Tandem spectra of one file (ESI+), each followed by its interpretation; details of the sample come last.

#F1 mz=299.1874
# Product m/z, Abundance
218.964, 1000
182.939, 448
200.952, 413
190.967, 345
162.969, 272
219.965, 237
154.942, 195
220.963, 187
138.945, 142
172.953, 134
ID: Reads as inorganic or metal-containing ion. It comes off at 13 s.

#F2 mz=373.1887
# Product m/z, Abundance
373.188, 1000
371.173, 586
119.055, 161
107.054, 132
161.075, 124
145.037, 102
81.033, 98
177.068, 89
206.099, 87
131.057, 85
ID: Formula: undetermined. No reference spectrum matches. It comes off at 61 s.

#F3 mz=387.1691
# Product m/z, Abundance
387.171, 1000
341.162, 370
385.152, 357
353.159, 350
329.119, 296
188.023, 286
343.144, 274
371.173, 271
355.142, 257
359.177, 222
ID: Losses from the precursor: CH4O to 355.142, CH2O2 to 341.162. Formula: undetermined. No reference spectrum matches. It comes off at 54 s.

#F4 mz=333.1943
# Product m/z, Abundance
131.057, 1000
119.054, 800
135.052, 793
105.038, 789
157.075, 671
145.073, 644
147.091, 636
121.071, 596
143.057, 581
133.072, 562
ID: Formula: undetermined. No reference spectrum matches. It comes off at 47 s.

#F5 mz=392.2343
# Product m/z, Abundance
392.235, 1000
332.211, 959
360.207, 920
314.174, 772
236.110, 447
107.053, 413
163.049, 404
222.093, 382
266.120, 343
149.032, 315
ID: Losses from the precursor: CH4O to 360.207. Formula: undetermined. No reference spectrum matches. It comes off at 59 s.

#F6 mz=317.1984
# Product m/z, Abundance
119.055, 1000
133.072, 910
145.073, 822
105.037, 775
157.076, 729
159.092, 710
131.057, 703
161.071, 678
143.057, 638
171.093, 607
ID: Small ions: 157.076 C10H9N2+. Formula: undetermined. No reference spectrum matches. It comes off at 64 s.

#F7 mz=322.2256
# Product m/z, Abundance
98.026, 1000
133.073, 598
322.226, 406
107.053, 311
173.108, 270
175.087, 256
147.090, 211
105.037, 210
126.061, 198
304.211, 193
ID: Formula: undetermined. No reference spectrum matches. It comes off at 38 s.

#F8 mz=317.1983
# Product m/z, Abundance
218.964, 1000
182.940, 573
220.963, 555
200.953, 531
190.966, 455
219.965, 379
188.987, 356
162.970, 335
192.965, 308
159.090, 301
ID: Formula: undetermined. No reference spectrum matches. It comes off at 13 s.

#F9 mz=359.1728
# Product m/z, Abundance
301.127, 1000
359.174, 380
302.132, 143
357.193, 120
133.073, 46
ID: Reads as metal adduct ion. It comes off at 66 s.

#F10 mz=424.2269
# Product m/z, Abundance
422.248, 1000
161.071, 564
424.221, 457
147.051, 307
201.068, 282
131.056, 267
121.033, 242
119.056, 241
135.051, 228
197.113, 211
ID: Formula: undetermined. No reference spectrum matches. It comes off at 21 s.

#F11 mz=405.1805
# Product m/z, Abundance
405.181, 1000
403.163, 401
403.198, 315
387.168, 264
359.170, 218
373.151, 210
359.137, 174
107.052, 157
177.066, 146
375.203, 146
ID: Losses from the precursor: H2O to 387.168, C2H6O to 359.137. Ion formula probably C24H25N2O4+. This scan alone may not settle the call. It comes off at 49 s.

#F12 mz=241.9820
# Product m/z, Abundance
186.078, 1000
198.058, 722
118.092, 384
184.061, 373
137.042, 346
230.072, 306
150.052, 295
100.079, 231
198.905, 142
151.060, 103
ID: Reads as inorganic or metal-containing ion. This scan alone may not settle the call. It comes off at 14 s.

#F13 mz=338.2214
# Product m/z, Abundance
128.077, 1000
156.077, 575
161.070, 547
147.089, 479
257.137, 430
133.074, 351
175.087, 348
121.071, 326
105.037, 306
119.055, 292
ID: Formula: undetermined. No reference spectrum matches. It comes off at 48 s.

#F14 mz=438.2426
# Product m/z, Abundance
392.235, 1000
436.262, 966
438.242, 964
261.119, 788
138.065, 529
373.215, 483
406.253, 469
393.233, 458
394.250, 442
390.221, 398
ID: Formula: undetermined. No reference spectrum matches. It comes off at 24 s.

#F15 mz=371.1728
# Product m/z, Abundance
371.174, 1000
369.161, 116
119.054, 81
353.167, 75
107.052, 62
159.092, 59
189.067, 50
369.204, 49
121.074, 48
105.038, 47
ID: Formula: undetermined. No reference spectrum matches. It comes off at 57 s.

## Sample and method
Organism or sample type: Sarcophyton glaucum
Instrument: maXis
Preparation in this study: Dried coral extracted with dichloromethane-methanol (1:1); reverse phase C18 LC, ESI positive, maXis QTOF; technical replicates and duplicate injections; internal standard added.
Setting: Turtle Cove
Material: soft coral crude extract
Extract: dichloromethane-methanol (1:1)
Strain: S. glaucum clade D
Method: C18 reverse phase, ESI positive, maXis
Latitude and longitude as deposited: 7.08 N, 134.26 E
Title: Sarcophyton coral samples from Palau
